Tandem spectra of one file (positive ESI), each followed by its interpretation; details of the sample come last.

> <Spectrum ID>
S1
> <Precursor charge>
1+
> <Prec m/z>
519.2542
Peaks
#1 519.2557	5 precursor
#2 501.3068	2
#3 439.2249	3
#4 333.2430	15 C21H33O3+
#5 199.0368	2
#6 187.0190	14 C4H12O4PS+
#7 186.0779	5
#8 185.0775	4
#9 184.0734	8
#10 181.0261	5 C5H10O5P+
#11 173.1329	2
#12 171.1173	3
#13 161.1326	5 C12H17+
#14 159.1169	4
#15 147.1167	3
#16 145.1013	3
#17 135.1169	2
#18 135.0806	2
#19 133.1013	6 C10H13+
#20 131.0856	4
#21 125.0000	31 C2H6O4P+
#22 121.1013	5 C9H13+
#23 119.0857	8 C9H11+
#24 117.0700	2
#25 109.1013	4
#26 107.0857	7 C8H11+
#27 107.0527	24 C4H11OS+
#28 105.1105	3
#29 105.0700	8 C8H9+
#30 104.1071	8
#31 95.0856	7 C7H11+
#32 93.0700	9 C7H9+
#33 91.0544	10 C7H7+
#34 89.0421	100 C4H9S+
#35 81.0702	9 C6H9+
#36 79.0545	7 C6H7+
Assignment: Best ion formula, uncertain: C25H44O7PS+. tR 560 s.

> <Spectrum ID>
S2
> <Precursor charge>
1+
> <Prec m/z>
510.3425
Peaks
#1 510.3428	70 precursor
#2 132.1020	19 C6H14NO2+
#3 104.1070	100 C5H14NO+
#4 86.0966	4
Assignment: Likely LDGCC 18:4, CCC=CCC=CCC=CCC=CCCCCC(=O)OCC(O)COC(OCC[N+](C)(C)C)C(=O)[O-] or a close isomer (C28H47NO7, [M+H]+). Class: Fatty Acyls. tR 562 s.
Ranked candidates for C28H47NO7 [M+H]+: LDGCC 18:4, CCC=CCC=CCC=CCC=CCCCCC(=O)OCC(O)COC(OCC[N+](C)(C)C)C(=O)[O-]: 78%; something else: 22%

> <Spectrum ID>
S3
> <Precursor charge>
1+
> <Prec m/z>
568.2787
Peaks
#1 325.2379	18 C19H33O4+
#2 307.2278	8 C19H31O3+
#3 233.1903	100 C16H25O+
#4 215.1798	95 C16H23+
#5 205.1954	15 C15H25+
#6 191.0012	5 C6H7O5S+
#7 187.1483	7 C14H19+
#8 173.1327	20 C13H17+
#9 163.1117	6 C11H15O+
#10 161.1328	7 C12H17+
#11 159.1171	21 C12H15+
#12 149.1327	39 C11H17+
#13 149.0963	7 C10H13O+
#14 147.1170	19 C11H15+
#15 145.1014	18 C11H13+
#16 137.1327	6 C10H17+
#17 137.0963	5 C9H13O+
#18 135.1169	51 C10H15+
#19 135.0807	5 C9H11O+
#20 133.1013	20 C10H13+
#21 131.0857	19 C10H11+
#22 127.0391	4 C6H7O3+
#23 123.1170	11 C9H15+
#24 121.1013	29 C9H13+
#25 119.0858	11 C9H11+
#26 117.0699	5 C9H9+
#27 109.1013	12 C8H13+
#28 107.0856	19 C8H11+
#29 105.0701	7 C8H9+
#30 99.0805	10 C6H11O+
#31 95.0856	17 C7H11+
#32 93.0700	28 C7H9+
#33 91.0543	9 C7H7+
#34 85.0650	12 C5H9O+
#35 81.0701	23 C6H9+
#36 79.0546	16 C6H7+
Assignment: Tentatively the lipid SQMG 16:3 (C25H42O11S, [M+NH4]+). tR 564 s.

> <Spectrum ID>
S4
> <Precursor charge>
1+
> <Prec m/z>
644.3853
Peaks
#1 303.2534	30 C17H35O4+
#2 285.2428	100 C17H33O3+
#3 229.2164	5 C14H29O2+
#4 211.2059	18 C14H27O+
#5 163.0604	6 C6H11O5+
#6 145.0497	7 C6H9O4+
#7 137.1327	3
#8 127.0392	5 C6H7O3+
#9 123.1169	5 C9H15+
#10 111.1170	3
#11 109.1014	6 C8H13+
#12 97.1013	4 C7H13+
#13 97.0286	5 C5H5O2+
#14 95.0857	10 C7H11+
#15 91.0391	7 C3H7O3+
#16 85.1014	4 C6H13+
#17 85.0286	9 C4H5O2+
#18 83.0858	3
#19 81.0702	5 C6H9+
Assignment: Best ion formula, uncertain: C29H58NO14+. tR 565 s.

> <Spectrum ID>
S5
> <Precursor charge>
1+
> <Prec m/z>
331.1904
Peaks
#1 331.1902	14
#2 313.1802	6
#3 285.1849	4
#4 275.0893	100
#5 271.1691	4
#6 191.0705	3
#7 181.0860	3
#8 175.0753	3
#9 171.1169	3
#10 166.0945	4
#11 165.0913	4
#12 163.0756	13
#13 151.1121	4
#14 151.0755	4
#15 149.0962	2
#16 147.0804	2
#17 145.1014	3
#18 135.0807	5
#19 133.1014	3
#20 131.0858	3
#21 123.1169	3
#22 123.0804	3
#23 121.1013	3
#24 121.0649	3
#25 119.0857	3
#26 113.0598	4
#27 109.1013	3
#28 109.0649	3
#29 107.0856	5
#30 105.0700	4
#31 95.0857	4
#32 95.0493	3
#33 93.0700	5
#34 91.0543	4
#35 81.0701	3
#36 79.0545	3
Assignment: The ion is C20H27O4+. Some main peaks are unassigned, so the spectrum may be mixed. tR 567 s.

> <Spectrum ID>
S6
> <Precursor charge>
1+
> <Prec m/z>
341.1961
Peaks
#1 323.2217	8
#2 267.1224	13 C14H19O5+ (C4H10O lost)
#3 253.1057	7
#4 249.1852	20 C16H25O2+ (C2H4O4 lost)
#5 235.0962	15
#6 227.1276	44 C12H19O4+
#7 225.1113	16
#8 213.1424	45
#9 209.1537	88 C13H21O2+
#10 207.1014	14 C12H15O3+
#11 195.1017	100 C11H15O3+
#12 189.1278	8 C13H17O+
#13 167.1071	9 C10H15O2+
#14 165.0917	7 C10H13O2+
#15 157.1014	8 C12H13+
#16 153.0912	23 C9H13O2+
#17 149.0962	9 C10H13O+
#18 145.1010	9 C11H13+
#19 139.0389	8 C7H7O3+
#20 135.1171	7 C10H15+
#21 135.0804	8 C9H11O+
#22 133.1012	13 C10H13+
#23 125.0961	7 C8H13O+
#24 123.0805	18 C8H11O+
#25 121.1013	14 C9H13+
#26 119.0856	13 C9H11+
#27 111.0805	8 C7H11O+
#28 109.1013	13 C8H13+
#29 109.0651	9 C7H9O+
#30 107.0855	20 C8H11+
#31 105.0701	9 C8H9+
#32 95.0856	16 C7H11+
#33 95.0492	9 C6H7O+
#34 93.0701	13 C7H9+
#35 81.0701	15 C6H9+
#36 79.0545	9 C6H7+
Assignment: Likely formula C18H28O6 ([M+H]+, ion C18H29O6+). tR 568 s.

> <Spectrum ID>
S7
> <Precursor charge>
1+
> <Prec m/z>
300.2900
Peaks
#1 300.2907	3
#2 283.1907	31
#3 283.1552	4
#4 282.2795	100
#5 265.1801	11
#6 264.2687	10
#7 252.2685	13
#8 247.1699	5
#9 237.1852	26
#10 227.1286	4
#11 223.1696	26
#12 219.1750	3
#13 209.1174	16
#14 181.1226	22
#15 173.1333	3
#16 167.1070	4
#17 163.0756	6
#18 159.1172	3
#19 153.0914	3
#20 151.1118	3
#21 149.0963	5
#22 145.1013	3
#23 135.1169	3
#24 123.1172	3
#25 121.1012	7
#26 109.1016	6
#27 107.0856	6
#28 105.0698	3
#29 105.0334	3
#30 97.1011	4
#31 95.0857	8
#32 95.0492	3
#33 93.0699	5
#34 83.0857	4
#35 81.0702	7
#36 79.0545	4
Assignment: Likely formula C18H37NO2 ([M+H]+, ion C18H38NO2+). Some main peaks are unassigned, so the spectrum may be mixed. tR 569 s.

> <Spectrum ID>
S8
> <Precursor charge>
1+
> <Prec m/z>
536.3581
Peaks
#1 536.3586	75 precursor
#2 187.0965	4
#3 178.1076	6 C7H16NO4+
#4 132.1020	23 C6H14NO2+
#5 104.1071	100 C5H14NO+
#6 86.0966	4 C5H12N+
Assignment: Likely LDGCC 20:5, CCC=CCC=CCC=CCC=CCC=CCCCC(=O)OCC(O)COC(OCC[N+](C)(C)C)C(=O)[O-] or a close isomer (C30H49NO7, [M+H]+). This scan alone may not settle the call. tR 570 s.

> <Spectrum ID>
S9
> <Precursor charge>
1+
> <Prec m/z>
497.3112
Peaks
#1 285.1859	6
#2 237.1515	7
#3 236.1494	13
#4 229.1226	7 C15H17O2+
#5 205.1227	8 C13H17O2+
#6 203.1062	5 C13H15O2+
#7 193.1586	12 C13H21O+
#8 183.1174	6 C14H15+
#9 177.1639	7 C13H21+
#10 159.1171	10 C12H15+
#11 155.0706	14 C8H11O3+
#12 153.0914	6 C9H13O2+
#13 151.1119	13 C10H15O+
#14 147.1169	6 C11H15+
#15 145.1012	11 C11H13+
#16 137.0600	6 C8H9O2+
#17 135.1168	6 C10H15+
#18 135.0806	10 C9H11O+
#19 133.1013	6 C10H13+
#20 131.0857	5 C10H11+
#21 127.0755	8 C7H11O2+
#22 123.1169	12 C9H15+
#23 121.1013	12 C9H13+
#24 119.0857	7 C9H11+
#25 109.1013	100 C8H13+
#26 109.0649	13 C7H9O+
#27 107.0858	19 C8H11+
#28 105.0701	7 C8H9+
#29 97.0648	5 C6H9O+
#30 95.0857	10 C7H11+
#31 95.0493	22 C6H7O+
#32 93.0700	19 C7H9+
#33 85.0650	7 C5H9O+
#34 83.0495	10 C5H7O+
#35 81.0701	16 C6H9+
#36 79.0546	5 C6H7+
Assignment: Likely formula C27H44O8 ([M+H]+, ion C27H45O8+). tR 572 s.

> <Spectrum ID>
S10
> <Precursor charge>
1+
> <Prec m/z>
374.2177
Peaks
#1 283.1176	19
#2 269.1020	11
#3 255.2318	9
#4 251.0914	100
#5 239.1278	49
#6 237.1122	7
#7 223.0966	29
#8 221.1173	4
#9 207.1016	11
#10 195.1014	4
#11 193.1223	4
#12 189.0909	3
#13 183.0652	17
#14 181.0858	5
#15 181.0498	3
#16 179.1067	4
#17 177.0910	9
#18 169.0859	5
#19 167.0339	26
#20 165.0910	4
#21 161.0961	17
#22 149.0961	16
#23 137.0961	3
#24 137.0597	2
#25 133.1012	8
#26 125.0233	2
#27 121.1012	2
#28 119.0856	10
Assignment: Likely formula C18H28O7 ([M+NH4]+, ion C18H32NO7+). Some main peaks are unassigned, so the spectrum may be mixed. tR 573 s.

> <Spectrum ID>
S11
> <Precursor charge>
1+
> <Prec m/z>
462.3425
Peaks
#1 462.3428	100 precursor
#2 132.1021	21 C6H14NO2+
#3 119.0856	2
#4 109.1014	2
#5 107.0855	2
#6 104.1071	99 C5H14NO+
#7 95.0856	3
#8 86.0966	4
Assignment: [M+H]+ of C24H47NO7; a weak lead is LDGCC 14:0, CCCCCCCCCCCCCC(=O)OCC(O)COC(OCC[N+](C)(C)C)C(=O)[O-] or something close to it. tR 574 s.
Ranked candidates for C24H47NO7 [M+H]+: LDGCC 14:0, CCCCCCCCCCCCCC(=O)OCC(O)COC(OCC[N+](C)(C)C)C(=O)[O-]: 44%; something else: 56%

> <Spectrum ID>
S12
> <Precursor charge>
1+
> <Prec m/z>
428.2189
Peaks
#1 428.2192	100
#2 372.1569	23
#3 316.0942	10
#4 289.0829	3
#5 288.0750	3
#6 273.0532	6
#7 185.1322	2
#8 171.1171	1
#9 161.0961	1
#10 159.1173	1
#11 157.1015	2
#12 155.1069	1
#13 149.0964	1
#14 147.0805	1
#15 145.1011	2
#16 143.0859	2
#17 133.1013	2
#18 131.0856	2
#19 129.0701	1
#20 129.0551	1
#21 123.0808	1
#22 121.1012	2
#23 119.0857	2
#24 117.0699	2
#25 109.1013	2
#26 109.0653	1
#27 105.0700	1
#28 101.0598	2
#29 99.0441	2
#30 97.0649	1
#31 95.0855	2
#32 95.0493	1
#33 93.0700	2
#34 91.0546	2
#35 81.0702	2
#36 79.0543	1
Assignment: Reads as metal adduct ion. tR 575 s.

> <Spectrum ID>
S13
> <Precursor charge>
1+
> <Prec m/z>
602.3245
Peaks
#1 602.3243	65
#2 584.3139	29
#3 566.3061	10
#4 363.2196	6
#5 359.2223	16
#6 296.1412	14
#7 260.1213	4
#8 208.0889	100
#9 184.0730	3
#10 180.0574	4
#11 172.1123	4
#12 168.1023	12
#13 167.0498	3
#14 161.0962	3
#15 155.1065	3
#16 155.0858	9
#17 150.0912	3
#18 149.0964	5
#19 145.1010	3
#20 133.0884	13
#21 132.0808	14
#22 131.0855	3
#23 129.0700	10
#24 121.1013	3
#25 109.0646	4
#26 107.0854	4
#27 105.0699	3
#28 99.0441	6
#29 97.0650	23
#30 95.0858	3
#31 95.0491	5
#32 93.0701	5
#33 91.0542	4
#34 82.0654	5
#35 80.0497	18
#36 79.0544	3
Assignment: Mass differences fit H2O to 584.3139. Candidate ion formulas, none certain: C33H49NO7P+ 0.87. If right, neutral C33H48NO7P, [M+H]+. If C33H49NO7P+: fragment formulas: 584.3139 C33H47NO6P+, 359.2223 C22H31O4+, 296.1412 C15H23NO3P+, 168.1023 C9H14NO2+, 155.0858 C12H11+, 149.0964 C10H13O+, 132.0808 C9H10N+, 129.0700 C10H9+, 99.0441 C5H7O2+, 97.0650 C6H9O+, 95.0491 C6H7O+, 93.0701 C7H9+, 82.0654 C5H8N+, 80.0497 C5H6N+. tR 575 s.

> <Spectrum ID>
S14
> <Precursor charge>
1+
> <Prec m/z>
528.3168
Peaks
#1 257.1901	51 C18H25O+
#2 239.1796	61 C18H23+
#3 229.1952	44 C17H25+
#4 215.1796	100 C16H23+
#5 213.1639	32 C16H21+
#6 197.1326	23 C15H17+
#7 187.1481	20 C14H19+
#8 187.1120	12 C13H15O+
#9 183.1170	25 C14H15+
#10 175.1482	24 C13H19+
#11 173.1326	52 C13H17+
#12 171.1169	21 C13H15+
#13 169.1012	28 C13H13+
#14 161.1326	26 C12H17+
#15 159.1170	44 C12H15+
#16 157.1013	20 C12H13+
#17 155.0855	13 C12H11+
#18 147.1169	27 C11H15+
#19 145.1013	48 C11H13+
#20 143.0856	13 C11H11+
#21 141.0699	15 C11H9+
#22 135.1169	22 C10H15+
#23 133.1012	45 C10H13+
#24 131.0856	50 C10H11+
#25 129.0699	17 C10H9+
#26 121.1012	30 C9H13+
#27 119.0856	43 C9H11+
#28 117.0699	27 C9H9+
#29 109.1012	20 C8H13+
#30 107.0856	24 C8H11+
#31 105.0700	40 C8H9+
#32 95.0856	27 C7H11+
#33 93.0700	35 C7H9+
#34 91.0543	30 C7H7+
#35 81.0701	26 C6H9+
#36 79.0545	23 C6H7+
Assignment: Best ion formula, uncertain: C27H46NO9+. tR 575 s.

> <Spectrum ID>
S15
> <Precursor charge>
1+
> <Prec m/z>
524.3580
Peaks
#1 524.3588	100 precursor
#2 489.1916	2
#3 471.1805	2
#4 443.1857	12
#5 395.1486	8
#6 389.1758	4
#7 349.1432	2
#8 345.1852	4
#9 295.1338	3
#10 251.1453	1
#11 173.1324	1 C13H17+
#12 171.1166	1 C13H15+
#13 161.1323	2 C12H17+
#14 159.1170	1 C12H15+
#15 147.1174	1 C11H15+
#16 145.1012	2 C11H13+
#17 135.0805	16 C9H11O+
#18 133.1014	2 C10H13+
#19 121.1013	2 C9H13+
#20 119.0856	3 C9H11+
#21 117.0700	1 C9H9+
#22 109.1014	2 C8H13+
#23 109.0650	1 C7H9O+
#24 107.0857	3 C8H11+
#25 107.0492	1 C7H7O+
#26 105.0700	3 C8H9+
#27 104.1070	3 C5H14NO+
#28 103.0393	1 C4H7O3+
#29 99.0442	1 C5H7O2+
#30 97.0649	1 C6H9O+
#31 95.0856	3 C7H11+
#32 95.0493	1 C6H7O+
#33 93.0700	3 C7H9+
#34 91.0543	5 C7H7+
#35 81.0701	3 C6H9+
#36 79.0545	3 C6H7+
Assignment: Best ion formula, uncertain: C29H50NO7+. This scan alone may not settle the call. tR 577 s.

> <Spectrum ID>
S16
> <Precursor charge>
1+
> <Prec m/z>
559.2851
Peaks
#1 559.2772	8
#2 479.2538	8
#3 359.2585	42 C23H35O3+
#4 213.0524	16 C6H14O6P+
#5 201.1634	5 C15H21+
#6 201.0347	7
#7 195.0417	19 C6H12O5P+
#8 183.1166	6 C14H15+
#9 173.1327	6 C13H17+
#10 171.1164	7 C13H15+
#11 159.1172	11 C12H15+
#12 157.1023	6 C12H13+
#13 147.1168	8 C11H15+
#14 145.1013	15 C11H13+
#15 143.0858	7 C11H11+
#16 139.0156	100 C3H8O4P+
#17 135.0804	5 C9H11O+
#18 133.1013	13 C10H13+
#19 131.0856	19 C10H11+
#20 129.0694	8 C10H9+
#21 129.0546	10 C6H9O3+
#22 121.1012	11 C9H13+
#23 119.0858	17 C9H11+
#24 117.0700	13 C9H9+
#25 109.1014	7 C8H13+
#26 109.0648	4 C7H9O+
#27 107.0857	18 C8H11+
#28 105.0700	18 C8H9+
#29 99.0443	6 C5H7O2+
#30 98.9843	8 H4O4P+
#31 97.0652	8 C6H9O+
#32 95.0855	20 C7H11+
#33 93.0700	23 C7H9+
#34 91.0544	25 C7H7+
#35 81.0701	20 C6H9+
#36 79.0545	19 C6H7+
Assignment: Best ion formula, uncertain: C28H48O7PS+. tR 577 s.

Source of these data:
Source given for the study: Ocean Environmental Samples
Acquired on: Q Exactive
Setting: ocean, CCE P2107 cruise
Method: Q Exactive
Project: 220420 CCEP2107JA EnvMetabOrbi
Tags: Ocean
Repository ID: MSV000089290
